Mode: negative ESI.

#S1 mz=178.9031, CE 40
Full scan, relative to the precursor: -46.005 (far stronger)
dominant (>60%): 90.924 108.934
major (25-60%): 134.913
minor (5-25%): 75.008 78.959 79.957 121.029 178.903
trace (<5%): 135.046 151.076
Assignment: Likely inorganic or metal-containing ion. Estimated probability 0.80. Retention 405 s.

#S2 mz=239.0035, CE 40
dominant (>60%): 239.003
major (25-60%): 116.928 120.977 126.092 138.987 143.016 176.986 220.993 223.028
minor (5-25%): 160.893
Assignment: Precursor loses H2O to 220.993. Formula: undetermined. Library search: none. The spectrum may be mixed. Retention 416 s.

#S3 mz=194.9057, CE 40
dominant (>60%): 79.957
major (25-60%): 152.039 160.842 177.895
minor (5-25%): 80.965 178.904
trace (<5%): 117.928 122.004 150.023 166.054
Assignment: Likely inorganic or metal-containing ion. Estimated probability 0.80. Retention 417 s.

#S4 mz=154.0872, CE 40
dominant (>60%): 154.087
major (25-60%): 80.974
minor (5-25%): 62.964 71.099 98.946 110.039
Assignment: C8H12NO2-; most likely C8H13NO2 as [M-H]-. No structure assigned. The spectrum may be mixed. Retention 406 s.

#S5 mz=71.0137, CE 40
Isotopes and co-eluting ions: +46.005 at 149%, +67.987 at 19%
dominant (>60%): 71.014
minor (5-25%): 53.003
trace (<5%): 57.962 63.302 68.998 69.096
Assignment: C3H3O2-; most likely C3H4O2 as [M-H]-. No structure assigned. Retention 412 s.

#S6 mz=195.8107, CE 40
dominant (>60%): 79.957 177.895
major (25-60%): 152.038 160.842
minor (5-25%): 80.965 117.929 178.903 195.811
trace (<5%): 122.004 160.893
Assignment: Likely inorganic or metal-containing ion. Estimated probability 0.80. The spectrum may be mixed. Retention 408 s.

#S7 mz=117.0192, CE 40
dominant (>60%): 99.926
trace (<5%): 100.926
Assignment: The ion is C4H5O4-. The spectrum may be mixed. Retention 404 s.

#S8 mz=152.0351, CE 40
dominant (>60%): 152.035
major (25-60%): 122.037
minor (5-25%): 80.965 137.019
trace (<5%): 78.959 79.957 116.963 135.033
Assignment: The ion is C7H6NO3-. This scan alone may not settle the call. Retention 407 s.

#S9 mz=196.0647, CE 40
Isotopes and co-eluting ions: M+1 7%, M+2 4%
dominant (>60%): 196.065 [C6H14NO4S- precursor]
major (25-60%): 79.957
minor (5-25%): 152.038 [C4H10NO3S- (C2H4O lost)] 160.842 177.895
trace (<5%): 80.965 [HO3S-] 117.928 122.004 166.054 [C5H12NO3S- (CH2O lost)] 178.903
Assignment: Likely 3-[2-hydroxyethyl(methyl)amino]propane-1-sulfonic acid, CN(CCO)CCCS(=O)(=O)O (C6H15NO4S, [M-H]-). Class: Organic sulfonic acids and derivatives. Estimated probability 0.74. Retention 416 s.
Chance of each structure for C6H15NO4S [M-H]-: 3-[2-hydroxyethyl(methyl)amino]propane-1-sulfonic acid, CN(CCO)CCCS(=O)(=O)O, p=74% | not listed, p=26%

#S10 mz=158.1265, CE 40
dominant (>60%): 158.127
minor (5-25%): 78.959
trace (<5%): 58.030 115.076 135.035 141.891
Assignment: Best ion formula, uncertain: C9H17O2-. The selected precursor is its M+1 isotope peak. Retention 415 s.

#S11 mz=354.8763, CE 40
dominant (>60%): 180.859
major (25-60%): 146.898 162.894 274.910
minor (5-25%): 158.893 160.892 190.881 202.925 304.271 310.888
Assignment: Likely inorganic or metal-containing ion. Estimated probability 0.65. Retention 417 s.

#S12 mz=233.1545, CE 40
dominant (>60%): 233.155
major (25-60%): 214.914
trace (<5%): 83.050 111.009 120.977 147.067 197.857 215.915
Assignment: Best ion formula, uncertain: C15H21O2-. Retention 414 s.

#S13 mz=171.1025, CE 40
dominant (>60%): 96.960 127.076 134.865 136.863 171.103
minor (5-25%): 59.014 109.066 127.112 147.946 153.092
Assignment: Best ion formula, uncertain: C9H15O3-. The spectrum may be mixed. Retention 405 s.

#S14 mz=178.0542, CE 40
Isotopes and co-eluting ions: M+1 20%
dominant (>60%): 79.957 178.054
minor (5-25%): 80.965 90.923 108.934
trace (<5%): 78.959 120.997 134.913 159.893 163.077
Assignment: Formula: undetermined. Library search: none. Retention 417 s.

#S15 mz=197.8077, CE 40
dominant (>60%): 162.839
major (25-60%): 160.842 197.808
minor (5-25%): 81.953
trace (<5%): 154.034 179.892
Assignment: Likely inorganic or metal-containing ion. This scan alone may not settle the call. Estimated probability 0.74. Retention 408 s.

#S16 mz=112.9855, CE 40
dominant (>60%): 68.996 [CF3- (CO2 lost)]
minor (5-25%): 112.986 [C2F3O2- precursor]
trace (<5%): 57.034 69.034 85.030
Assignment: [M-H]- of C2HF3O2; a weak lead is Trifluoroacetic acid, O=C(O)C(F)(F)F or something close to it. Estimated probability 0.52. Retention 414 s.
Chance of each structure for C2HF3O2 [M-H]-: Trifluoroacetic acid, O=C(O)C(F)(F)F, p=49% | not listed, p=51%

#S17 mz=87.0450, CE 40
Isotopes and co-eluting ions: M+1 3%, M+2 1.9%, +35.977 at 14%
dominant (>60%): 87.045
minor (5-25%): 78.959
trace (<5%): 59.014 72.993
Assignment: C4H7O2-; most likely C4H8O2 as [M-H]-. No structure assigned. Retention 408 s.

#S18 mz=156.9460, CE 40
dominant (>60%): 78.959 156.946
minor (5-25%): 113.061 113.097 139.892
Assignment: The ion is CH3O5P2-. This ion alone may not settle the call. The spectrum may be mixed. Retention 407 s.

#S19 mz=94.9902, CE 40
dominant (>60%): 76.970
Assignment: Best ion formula, uncertain: CH4O3P-. Much of the strong signal is not assigned to this ion. The spectrum may be mixed. Retention 413 s.

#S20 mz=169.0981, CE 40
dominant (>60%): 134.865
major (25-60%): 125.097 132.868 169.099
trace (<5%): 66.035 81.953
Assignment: Best ion formula, uncertain: C8H13N2O2-. This spectrum alone may not be enough to confirm it. Much of the strong signal is not assigned to this ion. Retention 418 s.

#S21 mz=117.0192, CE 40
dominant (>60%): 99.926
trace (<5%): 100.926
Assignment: The ion is C4H5O4-. The spectrum may be mixed. Retention 415 s.

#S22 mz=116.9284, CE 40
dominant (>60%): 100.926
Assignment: Likely inorganic or metal-containing ion. This scan alone may not settle the call. Estimated probability 0.77. Retention 409 s.

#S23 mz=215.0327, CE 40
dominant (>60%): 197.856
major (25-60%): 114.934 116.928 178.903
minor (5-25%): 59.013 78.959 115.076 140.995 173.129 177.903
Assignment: Likely inorganic or metal-containing ion. Estimated probability 0.80. Retention 417 s.

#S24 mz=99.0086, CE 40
dominant (>60%): 60.993 [CHO3- (C3H2 lost)]
minor (5-25%): 57.034 71.014 [C3H3O2- (CO lost)] 87.107 99.009 [C4H3O3- precursor]
Assignment: C4H3O3-; most likely C4H4O3 as [M-H]-. No structure assigned. Estimated probability 0.77. The spectrum may be mixed. Retention 410 s.

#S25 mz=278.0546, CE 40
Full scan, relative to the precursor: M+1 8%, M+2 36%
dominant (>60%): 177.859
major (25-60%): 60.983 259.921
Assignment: Best ion formula, uncertain: C8H13N3O6P-. Much of the strong signal is not assigned to this ion. Retention 409 s.

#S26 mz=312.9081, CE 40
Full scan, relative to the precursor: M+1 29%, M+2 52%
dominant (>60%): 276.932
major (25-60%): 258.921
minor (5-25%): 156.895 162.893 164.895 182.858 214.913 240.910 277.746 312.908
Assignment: Reads as silver adduct ion (AgC8H4N3O2S-). Estimated probability 0.55. Retention 417 s.

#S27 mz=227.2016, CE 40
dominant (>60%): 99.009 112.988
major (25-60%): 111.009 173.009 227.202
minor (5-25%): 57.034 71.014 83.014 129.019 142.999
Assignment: C14H27O2-; most likely C14H28O2 as [M-H]-. No structure assigned. Much of the strong signal is not assigned to this ion. The spectrum may be mixed. Retention 417 s.

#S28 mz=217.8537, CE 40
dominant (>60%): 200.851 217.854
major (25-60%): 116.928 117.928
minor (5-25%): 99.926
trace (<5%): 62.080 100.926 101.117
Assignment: Likely inorganic or metal-containing ion. Estimated probability 0.80. Retention 408 s.

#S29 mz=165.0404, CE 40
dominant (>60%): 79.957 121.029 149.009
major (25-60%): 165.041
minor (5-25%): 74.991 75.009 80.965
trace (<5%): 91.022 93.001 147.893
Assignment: The ion is C5H9O6-. This scan alone may not settle the call. The spectrum may be mixed. Retention 409 s.

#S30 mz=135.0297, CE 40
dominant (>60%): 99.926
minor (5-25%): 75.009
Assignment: Best ion formula, uncertain: C4H7O5-. The spectrum may be mixed. Retention 409 s.

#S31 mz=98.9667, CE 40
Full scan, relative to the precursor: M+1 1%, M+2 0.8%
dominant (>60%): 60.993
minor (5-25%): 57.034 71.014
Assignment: CH2ClO3-; most likely CH3ClO3 as [M-H]-. No structure assigned. The selected precursor is its M+2 isotope peak. Estimated probability 0.72. Retention 411 s.

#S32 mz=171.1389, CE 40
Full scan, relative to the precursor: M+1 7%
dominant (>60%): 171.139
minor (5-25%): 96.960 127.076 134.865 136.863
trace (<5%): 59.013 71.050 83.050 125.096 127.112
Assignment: C10H19O2-; most likely C10H20O2 as [M-H]-. No structure assigned. Retention 412 s.

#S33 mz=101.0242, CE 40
dominant (>60%): 57.034 [C3H5O- (CO2 lost)] 62.296
Assignment: The ion is C4H5O3-. This scan alone may not settle the call. Estimated probability 0.98. The spectrum may be mixed. Retention 411 s.

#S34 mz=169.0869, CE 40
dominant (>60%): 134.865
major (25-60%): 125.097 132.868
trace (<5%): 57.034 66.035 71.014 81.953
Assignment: The ion is C9H13O3-. This scan alone may not settle the call. The spectrum may be mixed. Retention 406 s.

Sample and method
Instrument: Thermo Q Exactive HF-X Orbitrap
Study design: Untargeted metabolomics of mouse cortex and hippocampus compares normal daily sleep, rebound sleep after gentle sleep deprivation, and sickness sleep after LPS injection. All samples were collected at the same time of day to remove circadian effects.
Method: data-dependent MS/MS, negative mode
Run type: pooled QC
This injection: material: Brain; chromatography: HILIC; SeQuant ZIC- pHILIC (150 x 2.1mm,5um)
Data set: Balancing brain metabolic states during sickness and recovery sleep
